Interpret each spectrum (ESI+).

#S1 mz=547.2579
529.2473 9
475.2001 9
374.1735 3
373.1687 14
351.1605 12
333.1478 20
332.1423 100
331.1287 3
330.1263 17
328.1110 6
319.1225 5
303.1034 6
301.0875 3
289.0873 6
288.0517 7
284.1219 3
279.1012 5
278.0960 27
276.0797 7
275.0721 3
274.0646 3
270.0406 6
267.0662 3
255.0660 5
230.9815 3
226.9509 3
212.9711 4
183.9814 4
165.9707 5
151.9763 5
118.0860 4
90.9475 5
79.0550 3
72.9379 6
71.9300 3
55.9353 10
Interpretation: Candidate ion formulas, none certain: C35H35N2O4+ 0.88; C27H39N4O6S+ 0.11. The first would be C35H34N2O4 as [M+H]+. If C35H35N2O4+: assigned ions: 529.2473 C35H33N2O3+, 475.2001 C31H27N2O3+, 373.1687 C27H21N2+, 332.1423 C25H18N+, 330.1263 C25H16N+, 328.1110 C25H14N+, 319.1225 C23H15N2+, 278.0960 C21H12N+. It comes off at 6.3 min.

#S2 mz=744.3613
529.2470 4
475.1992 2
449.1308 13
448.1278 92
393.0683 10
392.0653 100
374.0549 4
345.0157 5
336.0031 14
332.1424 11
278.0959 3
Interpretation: Candidate ion formulas, none certain: C36H60NO11P2+ 0.13. It comes off at 6.3 min.

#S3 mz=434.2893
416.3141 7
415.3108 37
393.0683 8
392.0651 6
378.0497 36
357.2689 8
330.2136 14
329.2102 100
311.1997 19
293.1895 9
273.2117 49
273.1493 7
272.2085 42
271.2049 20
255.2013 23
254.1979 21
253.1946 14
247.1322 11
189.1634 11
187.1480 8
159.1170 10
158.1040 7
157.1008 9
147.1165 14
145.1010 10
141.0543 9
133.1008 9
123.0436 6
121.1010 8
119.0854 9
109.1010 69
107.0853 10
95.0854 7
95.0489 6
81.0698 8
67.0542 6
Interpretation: C25H40NO5+; most likely C25H36O5 as [M+NH4]+. No structure assigned. Confidence 0.85. It comes off at 6.3 min.
Peaks: 67.0542: C5H7+; 81.0698: C6H9+; 95.0489: C6H7O+; 95.0854: C7H11+; 107.0853: C8H11+; 109.1010: C8H13+; 119.0854: C9H11+; 123.0436: C7H7O2+; 133.1008: C10H13+; 141.0543: C7H9O3+; 145.1010: C11H13+; 147.1165: C11H15+; 157.1008: C12H13+; 159.1170: C12H15+; 187.1480: C14H19+; 189.1634: C14H21+; 247.1322: C15H19O3+; 253.1946: C19H25+; 271.2049: C19H27O+; 329.2102: C21H29O3+

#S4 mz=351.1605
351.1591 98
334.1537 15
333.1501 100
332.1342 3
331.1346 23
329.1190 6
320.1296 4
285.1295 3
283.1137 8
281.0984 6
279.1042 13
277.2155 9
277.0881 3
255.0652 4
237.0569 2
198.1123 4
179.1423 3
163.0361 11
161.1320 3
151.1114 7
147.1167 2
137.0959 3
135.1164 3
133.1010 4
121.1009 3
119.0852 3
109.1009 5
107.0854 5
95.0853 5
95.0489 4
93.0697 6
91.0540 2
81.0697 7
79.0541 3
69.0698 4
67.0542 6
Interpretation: Mass differences fit H2O to 333.1501. By mass alone: 151.1114 C10H15O+, 109.1009 C8H13+, 95.0853 C7H11+, 93.0697 C7H9+, 81.0697 C6H9+, 67.0542 C5H7+. It comes off at 6.3 min.

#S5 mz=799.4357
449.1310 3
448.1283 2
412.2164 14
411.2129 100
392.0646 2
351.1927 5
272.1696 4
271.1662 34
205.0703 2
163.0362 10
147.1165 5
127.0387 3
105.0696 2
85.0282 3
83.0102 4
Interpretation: C46H64NaO10+; most likely C23H32O5 as [2M+Na]+. No structure assigned. Another ion of the same compound would help confirm this. Confidence 0.79. It comes off at 6.4 min.
Peaks: 147.1165: C11H15+; 163.0362: C7H8NaO3+; 271.1662: C16H24NaO2+; 351.1927: C21H28NaO3+; 411.2129: C23H32NaO5+

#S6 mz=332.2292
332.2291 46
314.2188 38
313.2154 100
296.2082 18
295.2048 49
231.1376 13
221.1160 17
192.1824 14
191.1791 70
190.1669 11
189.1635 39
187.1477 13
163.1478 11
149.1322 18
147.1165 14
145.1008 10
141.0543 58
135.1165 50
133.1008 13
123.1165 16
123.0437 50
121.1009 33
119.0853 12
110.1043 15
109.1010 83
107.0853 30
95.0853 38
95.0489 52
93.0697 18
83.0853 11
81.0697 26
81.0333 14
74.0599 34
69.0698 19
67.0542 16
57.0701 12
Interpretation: C21H31O3+; most likely C21H30O3 as [M+H]+. No structure assigned. What was isolated is the M+1 isotope of that ion. Confidence 0.89. It comes off at 6.4 min.

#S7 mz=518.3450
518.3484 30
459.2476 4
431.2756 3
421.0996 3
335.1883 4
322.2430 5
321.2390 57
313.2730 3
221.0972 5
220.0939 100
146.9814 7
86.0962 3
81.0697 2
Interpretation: Best ion formula, uncertain: C28H49NNaO6+. Confidence 0.63. It comes off at 6.4 min.
Peaks: 220.0939: C10H15NNaO3+; 321.2390: C18H34NaO3+; 518.3484: C28H49NNaO6+ (precursor)

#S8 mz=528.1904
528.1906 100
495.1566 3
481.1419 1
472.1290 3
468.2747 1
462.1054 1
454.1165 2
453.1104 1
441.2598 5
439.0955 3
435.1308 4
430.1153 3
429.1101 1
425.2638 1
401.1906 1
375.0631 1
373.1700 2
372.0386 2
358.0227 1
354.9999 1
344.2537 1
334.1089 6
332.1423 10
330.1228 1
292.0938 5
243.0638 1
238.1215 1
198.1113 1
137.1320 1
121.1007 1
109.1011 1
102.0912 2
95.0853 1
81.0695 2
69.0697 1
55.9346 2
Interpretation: [M+Na]+ of C29H24FN7O; best candidate, uncertain: Adavivint, CC(C)CC(=O)Nc1cncc(-c2ccc3[nH]nc(-c4nc5c(-c6cccc(F)c6)cncc5[nH]4)c3c2)c1. A better scan would help confirm this. Confidence 0.53. It comes off at 6.4 min.
Candidates for C29H24FN7O [M+Na]+, with the chance of each: Adavivint, CC(C)CC(=O)Nc1cncc(-c2ccc3[nH]nc(-c4nc5c(-c6cccc(F)c6)cncc5[nH]4)c3c2)c1 0.53; none of these 0.47
Peaks: 69.0697: C5H9+; 81.0695: C6H9+; 95.0853: C7H11+; 102.0912: C5H12NO+; 109.1011: C8H13+; 292.0938: C14H10N7O+; 330.1228: C18H14N6O+•; 435.1308: C26H16N6Na+ (loss of C3H8FNO); 439.0955: C26H13FN4NaO+ (loss of C3H11N3); 453.1104: C27H15FN4NaO+ (loss of C2H9N3); 454.1165: C25H14FN7Na+ (loss of C4H10O); 472.1290: C25H16FN7NaO+ (loss of C4H8); 528.1906: C29H24FN7NaO+ (precursor)

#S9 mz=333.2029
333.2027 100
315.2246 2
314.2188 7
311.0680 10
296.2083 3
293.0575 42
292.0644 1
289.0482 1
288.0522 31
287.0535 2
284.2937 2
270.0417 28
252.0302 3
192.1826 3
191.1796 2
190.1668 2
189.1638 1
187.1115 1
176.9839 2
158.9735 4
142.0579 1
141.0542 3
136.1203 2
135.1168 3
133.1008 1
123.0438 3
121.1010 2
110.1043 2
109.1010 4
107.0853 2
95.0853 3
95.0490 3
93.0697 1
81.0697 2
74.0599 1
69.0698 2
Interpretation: Best ion formula, uncertain: C18H30NaO4+. A better scan would help confirm this. It comes off at 6.4 min.

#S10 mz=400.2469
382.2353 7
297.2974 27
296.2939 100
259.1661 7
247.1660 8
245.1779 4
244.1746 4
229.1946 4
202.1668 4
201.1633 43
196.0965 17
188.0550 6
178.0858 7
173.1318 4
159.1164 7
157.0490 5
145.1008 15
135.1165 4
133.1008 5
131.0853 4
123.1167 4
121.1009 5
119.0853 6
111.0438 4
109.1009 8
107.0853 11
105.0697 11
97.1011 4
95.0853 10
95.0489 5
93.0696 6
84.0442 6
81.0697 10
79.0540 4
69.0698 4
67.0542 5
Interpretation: C24H34NO4+; most likely C24H33NO4 as [M+H]+. No structure assigned. It comes off at 6.4 min.

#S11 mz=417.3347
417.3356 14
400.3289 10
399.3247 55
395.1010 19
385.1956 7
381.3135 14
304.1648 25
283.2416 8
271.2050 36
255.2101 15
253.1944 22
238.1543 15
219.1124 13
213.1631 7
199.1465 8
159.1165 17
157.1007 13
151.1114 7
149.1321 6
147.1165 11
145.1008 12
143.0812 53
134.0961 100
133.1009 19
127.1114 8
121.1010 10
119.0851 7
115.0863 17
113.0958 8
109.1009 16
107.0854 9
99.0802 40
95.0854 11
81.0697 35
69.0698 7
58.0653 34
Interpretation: Ion formula C27H45O3+; adduct and structure open. A better scan would help confirm this. Confidence 0.96. It comes off at 6.4 min.
Candidates for C27H44O3 [M+H]+, with the chance of each: CC(CO)CCC1OC2CC3C4CC=C5CC(O)CCC5(C)C4CCC3(C)C2C1C 0.18; Calcitriol, C=C1C(=CC=C2CCCC3(C)C2CCC3C(C)CCCC(C)(C)O)CC(O)CC1O 0.17; Secalciferol, C=C1CCC(O)CC1=CC=C1CCCC2(C)C1CCC2C(C)CCC(O)C(C)(C)O 0.06; none of these 0.59
Peaks: 69.0698: C5H9+; 81.0697: C6H9+; 95.0854: C7H11+; 99.0802: C6H11O+; 107.0854: C8H11+; 109.1009: C8H13+; 113.0958: C7H13O+; 119.0851: C9H11+; 127.1114: C8H15O+; 133.1009: C10H13+; 145.1008: C11H13+; 147.1165: C11H15+; 149.1321: C11H17+; 151.1114: C10H15O+; 157.1007: C12H13+; 159.1165: C12H15+; 213.1631: C16H21+; 255.2101: C19H27+; 271.2050: C19H27O+; 283.2416: C21H31+; 381.3135: C27H41O+ (loss of 2 H2O); 399.3247: C27H43O2+ (loss of H2O); 417.3356: C27H45O3+ (precursor)

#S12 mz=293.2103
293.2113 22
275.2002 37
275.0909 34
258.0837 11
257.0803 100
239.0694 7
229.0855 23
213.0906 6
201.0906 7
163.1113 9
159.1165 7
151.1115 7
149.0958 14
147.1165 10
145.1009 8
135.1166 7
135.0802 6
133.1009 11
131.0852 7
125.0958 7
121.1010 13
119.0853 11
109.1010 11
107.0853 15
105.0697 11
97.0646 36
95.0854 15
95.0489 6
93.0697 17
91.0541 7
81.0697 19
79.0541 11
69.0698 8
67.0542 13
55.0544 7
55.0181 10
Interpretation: Ion formula C18H29O3+; adduct and structure open. Confidence 1.00. It comes off at 6.5 min.
Peaks: 55.0181: C3H3O+; 55.0544: C4H7+; 67.0542: C5H7+; 69.0698: C5H9+; 79.0541: C6H7+; 81.0697: C6H9+; 91.0541: C7H7+; 93.0697: C7H9+; 95.0489: C6H7O+; 95.0854: C7H11+; 97.0646: C6H9O+; 105.0697: C8H9+; 107.0853: C8H11+; 109.1010: C8H13+; 119.0853: C9H11+; 125.0958: C8H13O+; 131.0852: C10H11+; 133.1009: C10H13+; 135.0802: C9H11O+; 135.1166: C10H15+; 145.1009: C11H13+; 147.1165: C11H15+; 149.0958: C10H13O+; 151.1115: C10H15O+; 159.1165: C12H15+; 163.1113: C11H15O+; 275.2002: C18H27O2+ (loss of H2O); 293.2113: C18H29O3+ (precursor)

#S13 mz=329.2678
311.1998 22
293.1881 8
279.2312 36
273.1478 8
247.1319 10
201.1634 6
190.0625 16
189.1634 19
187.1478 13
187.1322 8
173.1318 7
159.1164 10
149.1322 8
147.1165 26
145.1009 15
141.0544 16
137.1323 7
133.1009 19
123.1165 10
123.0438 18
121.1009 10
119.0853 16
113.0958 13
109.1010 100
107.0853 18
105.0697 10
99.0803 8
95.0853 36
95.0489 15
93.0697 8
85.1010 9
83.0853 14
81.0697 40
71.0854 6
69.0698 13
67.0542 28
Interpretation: Tentatively the lipid FA 19:1;O2 (C19H36O4, [M+H]+). Confidence 0.52. It comes off at 6.5 min.
Peaks: 67.0542: C5H7+; 69.0698: C5H9+; 71.0854: C5H11+; 81.0697: C6H9+; 83.0853: C6H11+; 85.1010: C6H13+; 93.0697: C7H9+; 95.0489: C6H7O+; 95.0853: C7H11+; 99.0803: C6H11O+; 105.0697: C8H9+; 107.0853: C8H11+; 109.1010: C8H13+; 113.0958: C7H13O+; 119.0853: C9H11+; 123.0438: C7H7O2+; 123.1165: C9H15+; 133.1009: C10H13+; 137.1323: C10H17+; 141.0544: C7H9O3+; 145.1009: C11H13+; 147.1165: C11H15+; 149.1322: C11H17+; 159.1164: C12H15+; 173.1318: C13H17+; 187.1322: C10H19O3+; 279.2312: C18H31O2+ (loss of CH6O2)

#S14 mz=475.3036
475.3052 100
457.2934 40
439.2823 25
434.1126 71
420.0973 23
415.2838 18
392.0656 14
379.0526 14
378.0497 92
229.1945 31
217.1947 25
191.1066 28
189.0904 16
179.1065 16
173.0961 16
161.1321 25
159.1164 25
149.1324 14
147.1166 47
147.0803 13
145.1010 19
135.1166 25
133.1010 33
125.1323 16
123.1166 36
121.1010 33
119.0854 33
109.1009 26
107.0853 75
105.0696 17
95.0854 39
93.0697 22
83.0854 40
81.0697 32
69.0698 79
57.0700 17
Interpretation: Ion formula C28H43O6+; adduct and structure open. Confidence 0.99. It comes off at 6.5 min.
Peaks: 57.0700: C4H9+; 69.0698: C5H9+; 81.0697: C6H9+; 83.0854: C6H11+; 93.0697: C7H9+; 95.0854: C7H11+; 105.0696: C8H9+; 107.0853: C8H11+; 109.1009: C8H13+; 119.0854: C9H11+; 123.1166: C9H15+; 125.1323: C9H17+; 133.1010: C10H13+; 135.1166: C10H15+; 145.1010: C11H13+; 147.0803: C10H11O+; 147.1166: C11H15+; 149.1324: C11H17+; 159.1164: C12H15+; 161.1321: C12H17+; 173.0961: C12H13O+; 179.1065: C11H15O2+; 189.0904: C12H13O2+; 191.1066: C12H15O2+; 217.1947: C16H25+; 229.1945: C17H25+; 415.2838: C26H39O4+ (loss of C2H4O2); 439.2823: C28H39O4+ (loss of 2 H2O); 457.2934: C28H41O5+ (loss of H2O); 475.3052: C28H43O6+ (precursor)

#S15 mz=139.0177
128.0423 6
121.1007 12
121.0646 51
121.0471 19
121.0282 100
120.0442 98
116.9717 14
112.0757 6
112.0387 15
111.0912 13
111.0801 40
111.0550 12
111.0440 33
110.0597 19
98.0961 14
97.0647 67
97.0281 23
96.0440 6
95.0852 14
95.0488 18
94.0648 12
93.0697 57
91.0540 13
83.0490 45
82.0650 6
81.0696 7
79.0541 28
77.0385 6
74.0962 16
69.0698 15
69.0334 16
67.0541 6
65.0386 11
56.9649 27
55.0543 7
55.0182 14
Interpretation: Reads as calcium adduct ion (CaC4H7N2O+). A better scan would help confirm this. Confidence 0.77. It comes off at 6.5 min.

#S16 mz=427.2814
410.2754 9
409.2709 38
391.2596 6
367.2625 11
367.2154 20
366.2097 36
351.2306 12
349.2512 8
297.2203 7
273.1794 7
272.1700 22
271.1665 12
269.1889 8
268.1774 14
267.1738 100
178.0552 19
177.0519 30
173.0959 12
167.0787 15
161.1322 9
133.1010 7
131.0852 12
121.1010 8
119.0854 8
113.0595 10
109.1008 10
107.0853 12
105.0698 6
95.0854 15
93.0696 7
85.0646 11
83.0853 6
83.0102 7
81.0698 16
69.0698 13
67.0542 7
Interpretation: Mass differences fit H2O to 409.2709. By mass alone: 161.1322 C12H17+, 133.1010 C10H13+, 131.0852 C10H11+, 119.0854 C9H11+, 113.0595 C6H9O2+, 109.1008 C8H13+, 107.0853 C8H11+, 105.0698 C8H9+, 95.0854 C7H11+, 93.0696 C7H9+, 85.0646 C5H9O+, 83.0853 C6H11+, 81.0698 C6H9+, 69.0698 C5H9+, 67.0542 C5H7+. It comes off at 6.5 min.

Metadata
Organism or sample type: Alternaria
Acquired on: Q Exactive
Preparation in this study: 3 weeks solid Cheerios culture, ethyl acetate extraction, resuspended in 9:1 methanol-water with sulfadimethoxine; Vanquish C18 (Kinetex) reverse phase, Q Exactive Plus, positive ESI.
Material: fungal culture extract
Method: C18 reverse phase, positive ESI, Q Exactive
Extract: ethyl acetate
Time: 3 weeks
Dataset: Chemical and Genetic Fungal Diversity
